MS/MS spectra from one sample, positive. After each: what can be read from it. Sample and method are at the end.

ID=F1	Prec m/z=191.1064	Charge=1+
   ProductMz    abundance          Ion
      55.018            4     C3H3O+
      67.055            5      C5H7+
      93.070            9 C7H9+ (loss of C5H6O2)
     111.044            5 C6H7O2+ (loss of C6H8)
     117.070            4 C9H9+ (loss of C3H6O2)
     119.086            9 C9H11+ (loss of C3H4O2)
     121.101           17 C9H13+ (loss of C3H2O2)
     129.070            4 C10H9+ (loss of C2H6O2)
     131.085           24 C10H11+ (loss of C2H4O2)
     135.117            9 C10H15+ (loss of C2O2)
     145.101           44 C11H13+ (loss of CH2O2)
     148.112           19
     155.085            7 C12H11+ (loss of 2 H2O)
     163.112           71 C11H15O+ (loss of CO)
     164.115            6
     173.096           35 C12H13O+ (loss of H2O)
     181.122            5
     191.106          100 C12H15O2+ (precursor)
-> Tentatively Ligustilide, CCCC=C1OC(=O)C2=C1CCC=C2 (C12H14O2, [M+H]+). RT 212 s.
Candidates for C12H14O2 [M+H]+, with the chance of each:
Ligustilide, CCCC=C1OC(=O)C2=C1CCC=C2 0.62
something else 0.38

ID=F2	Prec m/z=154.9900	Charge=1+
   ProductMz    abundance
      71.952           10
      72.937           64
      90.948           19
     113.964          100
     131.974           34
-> Likely inorganic or metal-containing ion. RT 225 s.

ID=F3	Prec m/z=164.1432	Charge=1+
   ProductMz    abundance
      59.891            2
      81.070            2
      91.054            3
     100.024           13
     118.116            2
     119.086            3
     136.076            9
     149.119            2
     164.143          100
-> Composition C11H18N+; not identified further. This scan alone may not settle the call. RT 215 s.

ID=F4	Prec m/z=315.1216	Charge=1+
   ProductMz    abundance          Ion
     107.049           14     C7H7O+
     123.044            8    C7H7O2+
     133.065          100     C9H9O+
     134.068            5
     145.065            5    C10H9O+
     149.059            5    C9H9O2+
     165.055            8    C9H9O3+
     279.101            9 C18H15O3+ (loss of 2 H2O)
     297.111           18 C18H17O4+ (loss of H2O)
-> Tentatively 6-Hydroxyenterolactone, O=C1OCC(Cc2cccc(O)c2)C1Cc1cc(O)ccc1O or a related isomer (C18H18O5, [M+H]+). Class: Furanoid lignans. RT 217 s.
Candidates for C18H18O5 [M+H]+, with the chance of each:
5-Hydroxyenterolactone, O=C1OCC(Cc2cccc(O)c2)C1Cc1cc(O)cc(O)c1 0.26
4'-Hydroxyenterolactone, O=C1OCC(Cc2ccc(O)c(O)c2)C1Cc1cccc(O)c1 0.10
4-Hydroxyenterolactone, O=C1OCC(Cc2cccc(O)c2)C1Cc1ccc(O)c(O)c1 0.08
6'-Hydroxyenterolactone, O=C1OCC(Cc2cc(O)ccc2O)C1Cc1cccc(O)c1 0.04
6-Hydroxyenterolactone, O=C1OCC(Cc2cccc(O)c2)C1Cc1cc(O)ccc1O 0.04
something else 0.48

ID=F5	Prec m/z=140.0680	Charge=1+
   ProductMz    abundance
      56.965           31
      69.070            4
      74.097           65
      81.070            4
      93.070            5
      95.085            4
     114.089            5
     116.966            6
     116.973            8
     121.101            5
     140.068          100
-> Best ion formula, uncertain: C5H11NNaO2+. The call may need more than this one scan. RT 224 s.

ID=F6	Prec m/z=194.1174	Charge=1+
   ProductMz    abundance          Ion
      58.066           16     C3H8N+
      71.952           24
     107.049            3 C7H7O+ (loss of C4H9NO)
     111.968            7
     112.978            9
     129.979            5
     130.989            9
     133.101           12 C10H13+ (loss of CH3NO2)
     135.044           60 C8H7O2+ (loss of C3H9N)
     148.075            3 C9H10NO+ (loss of C2H6O)
     194.117          100 C11H16NO2+ (precursor)
-> Ion C11H16NO2+, likely [M]+ of C11H16NO2; structure open. RT 210 s.
Candidates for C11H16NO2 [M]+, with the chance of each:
(4-carboxyphenyl)methyl-trimethylazanium, C[N+](C)(C)Cc1ccc(C(=O)O)cc1 0.48
(3-carboxyphenyl)methyl-trimethylazanium, C[N+](C)(C)Cc1cccc(C(=O)O)c1 0.03
something else 0.49

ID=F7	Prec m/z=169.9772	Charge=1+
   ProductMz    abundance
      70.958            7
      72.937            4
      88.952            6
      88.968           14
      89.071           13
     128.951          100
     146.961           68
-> Likely inorganic or metal-containing ion. RT 227 s.

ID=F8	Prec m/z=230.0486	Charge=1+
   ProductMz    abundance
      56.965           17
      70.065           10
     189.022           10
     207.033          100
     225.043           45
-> Likely siloxane background ion. RT 220 s.

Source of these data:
Organism or sample type: Rattus norvegicus
Instrument: Q Exactive
Method: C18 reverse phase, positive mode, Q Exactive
Material: cecum
Setting: site NY
Extract: 50% MeOH
Project: CMI - SEED - Cecum Metabolomics
Keywords: rat, cecum, SEED, CMI
Repository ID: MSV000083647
